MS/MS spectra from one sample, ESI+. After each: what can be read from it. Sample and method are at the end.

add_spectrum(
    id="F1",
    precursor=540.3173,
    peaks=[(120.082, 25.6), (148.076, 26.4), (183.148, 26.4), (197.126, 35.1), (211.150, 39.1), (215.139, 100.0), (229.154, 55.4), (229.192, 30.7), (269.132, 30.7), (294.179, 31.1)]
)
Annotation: No confident formula. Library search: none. Observed at 5.1 min.

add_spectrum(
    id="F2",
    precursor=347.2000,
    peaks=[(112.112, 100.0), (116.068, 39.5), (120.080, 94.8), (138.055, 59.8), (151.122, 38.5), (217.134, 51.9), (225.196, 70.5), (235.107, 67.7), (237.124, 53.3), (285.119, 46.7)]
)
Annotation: Fragments with one fitting formula: 112.112 C7H14N+. No confident formula. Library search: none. Observed at 5.1 min.

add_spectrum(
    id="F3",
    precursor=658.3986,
    peaks=[(111.116, 15.3, "C8H15+"), (125.136, 20.9), (127.040, 16.3, "C6H7O3+"), (207.210, 35.5, "C15H27+"), (225.220, 17.9, "C15H29O+"), (242.282, 16.9, "C16H36N+"), (299.256, 100.0, "C18H35O3+"), (300.259, 43.1), (317.268, 23.7, "C18H37O4+"), (438.208, 19.1)]
)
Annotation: Best ion formula, uncertain: C30H60NO14+. Observed at 7.3 min.

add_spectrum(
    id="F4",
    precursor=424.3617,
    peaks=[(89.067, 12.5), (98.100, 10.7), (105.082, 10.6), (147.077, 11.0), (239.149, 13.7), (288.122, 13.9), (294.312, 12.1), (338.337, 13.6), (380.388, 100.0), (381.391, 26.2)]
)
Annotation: No confident formula. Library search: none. Observed at 8.0 min.

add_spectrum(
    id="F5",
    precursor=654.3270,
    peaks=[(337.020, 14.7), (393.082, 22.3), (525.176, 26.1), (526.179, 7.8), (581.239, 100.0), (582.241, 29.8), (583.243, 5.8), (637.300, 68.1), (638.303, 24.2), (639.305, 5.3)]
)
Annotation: Mass differences fit NH3 to 637.300. Ranked ion formulas (unconfirmed): C36H48NO10+ (94% of fragment height); C34H49NNaO10+ (100% of fragment height). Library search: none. Observed at 8.4 min.

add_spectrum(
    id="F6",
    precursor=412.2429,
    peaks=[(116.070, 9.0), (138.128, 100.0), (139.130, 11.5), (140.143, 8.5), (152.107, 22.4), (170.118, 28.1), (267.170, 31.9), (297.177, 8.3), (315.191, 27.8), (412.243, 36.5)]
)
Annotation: Fragments with one fitting formula: 140.143 C9H18N+, 116.070 C5H10NO2+. Ranked ion formulas (unconfirmed): C20H34N3O6+ (95% of fragment height). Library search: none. Observed at 4.6 min.

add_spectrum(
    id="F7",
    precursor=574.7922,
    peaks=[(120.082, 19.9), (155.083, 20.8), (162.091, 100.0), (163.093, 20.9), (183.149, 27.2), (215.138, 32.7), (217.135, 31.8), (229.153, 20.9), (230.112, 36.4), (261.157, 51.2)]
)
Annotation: No confident formula. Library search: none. Observed at 5.2 min.

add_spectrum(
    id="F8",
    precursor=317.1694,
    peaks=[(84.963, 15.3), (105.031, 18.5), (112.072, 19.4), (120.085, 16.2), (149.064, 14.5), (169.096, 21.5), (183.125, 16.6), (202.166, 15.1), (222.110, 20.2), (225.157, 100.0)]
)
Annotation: No confident formula. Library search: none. Observed at 5.9 min.

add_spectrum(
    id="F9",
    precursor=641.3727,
    peaks=[(95.087, 16.2, "C7H11+"), (123.116, 16.2, "C9H15+"), (125.134, 13.4, "C9H17+"), (207.209, 13.3), (225.220, 13.9, "C15H29O+"), (243.231, 11.7, "C15H31O2+"), (261.243, 11.0, "C15H33O3+"), (299.256, 100.0, "C18H35O3+"), (300.261, 27.0), (317.268, 25.5, "C18H37O4+")]
)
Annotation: Best ion formula, uncertain: C30H57O14+. Observed at 7.2 min.

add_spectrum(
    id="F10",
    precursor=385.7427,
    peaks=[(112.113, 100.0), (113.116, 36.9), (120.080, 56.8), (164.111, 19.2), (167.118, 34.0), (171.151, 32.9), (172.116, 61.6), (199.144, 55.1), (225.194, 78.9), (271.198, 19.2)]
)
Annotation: Fragments with one fitting formula: 112.113 C7H14N+. No confident formula. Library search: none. Observed at 5.4 min.

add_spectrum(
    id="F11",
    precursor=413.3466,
    peaks=[(116.072, 15.6, "C5H10NO2+"), (119.086, 100.0, "C9H11+"), (133.065, 23.3, "C9H9O+"), (135.080, 11.7), (158.093, 53.5, "C6H12N3O2+"), (175.119, 19.2, "C6H15N4O2+"), (354.300, 19.4, "C21H40NO3+"), (357.143, 16.3), (396.318, 15.5), (413.346, 62.6, "precursor")]
)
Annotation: Likely C16:0 N-Acyl Arginine, CCCCCCCCCCCCCCCC(=O)NC(CCCN=C(N)N)C(=O)O or a close isomer (C22H44N4O3, [M+H]+). Estimated probability 0.71. Observed at 7.3 min.
Ranked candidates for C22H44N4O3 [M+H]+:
- C16:0 N-Acyl Arginine, CCCCCCCCCCCCCCCC(=O)NC(CCCN=C(N)N)C(=O)O, p=17%
- not listed, p=83%

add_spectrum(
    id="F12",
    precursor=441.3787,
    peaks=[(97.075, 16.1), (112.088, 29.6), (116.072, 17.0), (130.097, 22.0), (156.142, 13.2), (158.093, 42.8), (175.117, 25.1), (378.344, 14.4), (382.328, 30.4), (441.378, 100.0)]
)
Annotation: Best ion formula, uncertain: C24H49N4O3+. Observed at 7.6 min.

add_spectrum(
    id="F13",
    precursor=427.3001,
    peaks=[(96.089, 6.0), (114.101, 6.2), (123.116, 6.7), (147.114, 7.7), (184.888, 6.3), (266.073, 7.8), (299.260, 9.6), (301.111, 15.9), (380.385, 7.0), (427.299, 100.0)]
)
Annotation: No confident formula. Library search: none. Observed at 8.5 min.

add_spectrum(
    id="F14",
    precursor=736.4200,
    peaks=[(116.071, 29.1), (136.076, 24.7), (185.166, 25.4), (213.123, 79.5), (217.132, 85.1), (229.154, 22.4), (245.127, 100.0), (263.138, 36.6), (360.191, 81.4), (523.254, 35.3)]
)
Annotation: Best ion formula, uncertain: C39H55N6O8+. The selected precursor is its M+1 isotope peak. Estimated probability 0.52. Observed at 5.1 min.

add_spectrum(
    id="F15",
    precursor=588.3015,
    peaks=[(166.086, 33.9, "C9H12NO2+"), (169.134, 75.2, "C9H17N2O+"), (181.098, 24.5, "C9H13N2O2+"), (183.149, 26.2, "C10H19N2O+"), (197.128, 85.4, "C10H17N2O2+"), (209.092, 27.9, "C10H13N2O3+"), (263.141, 100.0), (264.145, 23.8), (326.168, 48.9, "C10H24N5O7+"), (588.301, 21.9, "precursor")]
)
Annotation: C29H42N5O8+; most likely C29H41N5O8 as [M+H]+. No structure assigned. A better scan would help confirm this. Estimated probability 0.72. Observed at 4.3 min.

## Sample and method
Instrument: maxis
Preparation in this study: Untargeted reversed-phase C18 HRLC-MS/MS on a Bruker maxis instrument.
Run type: medium control
Medium: RPMI
Title: UCSD U01 iARM Preliminary Metabolomics Untargeted RP-C18
